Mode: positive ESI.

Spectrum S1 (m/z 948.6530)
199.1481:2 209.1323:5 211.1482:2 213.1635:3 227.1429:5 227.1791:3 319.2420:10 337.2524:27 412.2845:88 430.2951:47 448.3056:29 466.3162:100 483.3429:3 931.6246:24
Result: [2M+NH4]+ of C26H43NO6; best candidate, uncertain: glycocholic acid, CC(CCC(=O)NCC(=O)O)C1CCC2C3C(O)CC4CC(O)CCC4(C)C3CC(O)C12C. Likely class: Steroids and steroid derivatives. Another ion of the same compound would help confirm this. Elutes at 12.3 min.
Assigned peaks: 209.1323 C16H17+; 227.1429 C16H19O+; 319.2420 C24H31+; 337.2524 C24H33O+; 412.2845 C26H38NO3+; 430.2951 C26H40NO4+; 448.3056 C26H42NO5+; 466.3162 C26H44NO6+; 931.6246 C52H87N2O12+ loss of NH3

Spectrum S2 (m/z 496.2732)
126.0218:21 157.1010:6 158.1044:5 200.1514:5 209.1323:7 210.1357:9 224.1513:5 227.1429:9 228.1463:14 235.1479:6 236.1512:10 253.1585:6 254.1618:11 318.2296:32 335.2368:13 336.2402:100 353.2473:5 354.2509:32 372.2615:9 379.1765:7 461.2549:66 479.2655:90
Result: Ion formula probably C26H42NO6S+. May be an in-source fragment. Elutes at 12.4 min.

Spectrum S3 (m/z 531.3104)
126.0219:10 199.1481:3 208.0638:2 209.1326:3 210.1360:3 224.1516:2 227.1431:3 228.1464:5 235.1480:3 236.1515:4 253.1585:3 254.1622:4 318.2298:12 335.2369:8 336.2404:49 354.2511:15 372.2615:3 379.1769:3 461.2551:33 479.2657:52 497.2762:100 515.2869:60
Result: Likely formula C26H43NO7S ([M+NH4]+, ion C26H47N2O7S+). Elutes at 12.4 min.

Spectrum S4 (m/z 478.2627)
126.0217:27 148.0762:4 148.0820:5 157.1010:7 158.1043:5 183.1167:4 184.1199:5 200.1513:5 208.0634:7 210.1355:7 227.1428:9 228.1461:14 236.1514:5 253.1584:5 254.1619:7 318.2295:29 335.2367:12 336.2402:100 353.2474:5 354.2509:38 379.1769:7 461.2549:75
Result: Ion formula probably C26H40NO5S+. May be an in-source fragment. Much of the strong signal is not assigned to this ion. Elutes at 12.4 min.

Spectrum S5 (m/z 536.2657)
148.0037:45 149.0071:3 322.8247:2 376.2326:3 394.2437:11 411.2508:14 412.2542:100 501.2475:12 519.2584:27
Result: Ion formula C26H43NNaO7S+; adduct and structure open. Elutes at 12.4 min.

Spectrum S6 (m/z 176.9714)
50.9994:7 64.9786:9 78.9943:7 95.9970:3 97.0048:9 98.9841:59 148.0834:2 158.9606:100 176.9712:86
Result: [M+H]+ of CH6O6P2; best candidate, uncertain: Medronic acid, O=P(O)(O)CP(=O)(O)O. Likely class: Organic phosphonic acids and derivatives. Elutes at 12.4 min.
Possible structures for CH6O6P2 [M+H]+ (probability): Medronic acid, O=P(O)(O)CP(=O)(O)O, p=0.65; something else, p=0.35
Assigned peaks: 97.0048 CH6O3P+ loss of HPO3; 158.9606 CH5O5P2+ loss of H2O; 176.9712 CH7O6P2+ (precursor)

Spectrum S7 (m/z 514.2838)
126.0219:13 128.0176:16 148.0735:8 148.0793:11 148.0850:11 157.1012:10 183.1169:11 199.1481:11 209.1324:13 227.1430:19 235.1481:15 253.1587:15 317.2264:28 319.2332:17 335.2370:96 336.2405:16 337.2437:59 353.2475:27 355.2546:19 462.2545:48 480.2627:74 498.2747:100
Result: Ion formula C26H44NO7S+; adduct and structure open. Likely class: Steroids and steroid derivatives. May be an in-source fragment. Elutes at 12.4 min.
Assigned peaks: 126.0219 C2H8NO3S+; 157.1012 C12H13+; 183.1169 C14H15+; 199.1481 C15H19+; 209.1324 C16H17+; 227.1430 C16H19O+; 235.1481 C18H19+; 253.1587 C18H21O+; 317.2264 C24H29+; 319.2332 C20H33NS+•; 335.2370 C24H31O+; 337.2437 C20H35NOS+•; 353.2475 C24H33O2+

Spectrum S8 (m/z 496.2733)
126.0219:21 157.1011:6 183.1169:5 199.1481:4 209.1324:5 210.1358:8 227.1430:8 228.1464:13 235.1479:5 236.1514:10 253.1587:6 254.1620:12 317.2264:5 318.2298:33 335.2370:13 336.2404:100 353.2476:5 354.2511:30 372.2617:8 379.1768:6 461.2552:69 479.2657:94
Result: Ion formula probably C26H42NO6S+. May be an in-source fragment. Elutes at 12.4 min.

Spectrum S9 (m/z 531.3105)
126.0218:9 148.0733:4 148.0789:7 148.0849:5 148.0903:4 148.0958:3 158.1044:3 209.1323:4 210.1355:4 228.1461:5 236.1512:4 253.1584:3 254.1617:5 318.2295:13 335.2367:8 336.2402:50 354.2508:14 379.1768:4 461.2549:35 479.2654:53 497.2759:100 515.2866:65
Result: Likely formula C26H43NO7S ([M+NH4]+, ion C26H47N2O7S+). Elutes at 12.4 min.

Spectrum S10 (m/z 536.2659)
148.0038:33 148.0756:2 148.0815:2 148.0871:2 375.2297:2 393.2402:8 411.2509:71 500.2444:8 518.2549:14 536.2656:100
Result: [M+Na]+ of C26H43NO7S; probably CC(CCC(=O)NCCS(=O)(=O)O)C1CCC2C3C(O)CC4CC(=O)CCC4(C)C3CC(O)C12C or a near isomer. Likely class: Steroids and steroid derivatives. Elutes at 12.4 min.
Possible structures for C26H43NO7S [M+Na]+ (probability): CC(CCC(=O)NCCS(=O)(=O)O)C1CCC2C3C(O)CC4CC(=O)CCC4(C)C3CC(O)C12C, p=0.29; something else, p=0.71
Assigned peaks: 411.2509 C24H36NaO4+; 518.2549 C26H41NNaO6S+ loss of H2O; 536.2656 C26H43NNaO7S+ (precursor)

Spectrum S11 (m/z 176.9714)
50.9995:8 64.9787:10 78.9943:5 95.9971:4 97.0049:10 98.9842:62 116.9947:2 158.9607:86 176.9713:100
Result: [M+H]+ of CH6O6P2; best candidate, uncertain: Medronic acid, O=P(O)(O)CP(=O)(O)O. Elutes at 12.4 min.
Possible structures for CH6O6P2 [M+H]+ (probability): Medronic acid, O=P(O)(O)CP(=O)(O)O, p=0.65; something else, p=0.35
Assigned peaks: 97.0049 CH6O3P+ loss of HPO3; 158.9607 CH5O5P2+ loss of H2O; 176.9713 CH7O6P2+ (precursor)

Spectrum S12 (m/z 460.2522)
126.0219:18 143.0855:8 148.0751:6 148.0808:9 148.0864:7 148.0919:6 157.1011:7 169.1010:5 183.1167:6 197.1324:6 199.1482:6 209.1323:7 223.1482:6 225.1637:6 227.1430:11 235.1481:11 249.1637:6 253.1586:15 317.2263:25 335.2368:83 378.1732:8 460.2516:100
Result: Ion formula probably C26H38NO4S+. May be an in-source fragment. Elutes at 12.4 min.
Assigned peaks: 126.0219 C2H8NO3S+; 143.0855 C11H11+; 157.1011 C12H13+; 169.1010 C13H13+; 183.1167 C14H15+; 197.1324 C15H17+; 199.1482 C15H19+; 209.1323 C16H17+; 223.1482 C17H19+; 225.1637 C17H21+; 227.1430 C16H19O+; 235.1481 C18H19+; 249.1637 C19H21+; 253.1586 C18H21O+; 317.2263 C24H29+; 335.2368 C24H31O+; 378.1732 C20H28NO4S+ loss of C6H10; 460.2516 C26H38NO4S+ (precursor)

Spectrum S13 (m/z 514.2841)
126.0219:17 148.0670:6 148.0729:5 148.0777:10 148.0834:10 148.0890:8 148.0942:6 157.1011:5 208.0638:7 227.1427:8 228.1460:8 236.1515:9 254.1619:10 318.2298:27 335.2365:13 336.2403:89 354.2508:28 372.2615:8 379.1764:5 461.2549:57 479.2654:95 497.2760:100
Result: Ion formula C26H44NO7S+; adduct and structure open. May be an in-source fragment. Elutes at 12.5 min.

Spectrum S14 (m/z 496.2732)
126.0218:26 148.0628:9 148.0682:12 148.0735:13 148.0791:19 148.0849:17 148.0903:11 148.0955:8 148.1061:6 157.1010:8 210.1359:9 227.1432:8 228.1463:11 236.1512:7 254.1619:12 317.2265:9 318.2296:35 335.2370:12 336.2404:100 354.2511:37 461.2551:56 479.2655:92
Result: Ion formula probably C26H42NO6S+. May be an in-source fragment. Elutes at 12.5 min.

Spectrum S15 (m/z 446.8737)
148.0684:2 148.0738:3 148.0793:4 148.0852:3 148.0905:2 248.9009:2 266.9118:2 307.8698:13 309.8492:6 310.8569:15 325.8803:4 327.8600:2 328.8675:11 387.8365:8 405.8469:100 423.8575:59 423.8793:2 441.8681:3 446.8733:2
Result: Reads as inorganic or metal-containing ion. Elutes at 12.5 min.

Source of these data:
Species: Escherichia coli
MS platform: Orbitrap Fusion Lumos
Preparation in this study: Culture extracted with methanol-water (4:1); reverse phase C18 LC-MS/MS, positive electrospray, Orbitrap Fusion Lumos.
Strain: BL21(DE3)
Treatment: untreated
Extract: methanol-water (4:1)
Material: bacterial culture
Bile acid set: conjugated (TG)
Genotype: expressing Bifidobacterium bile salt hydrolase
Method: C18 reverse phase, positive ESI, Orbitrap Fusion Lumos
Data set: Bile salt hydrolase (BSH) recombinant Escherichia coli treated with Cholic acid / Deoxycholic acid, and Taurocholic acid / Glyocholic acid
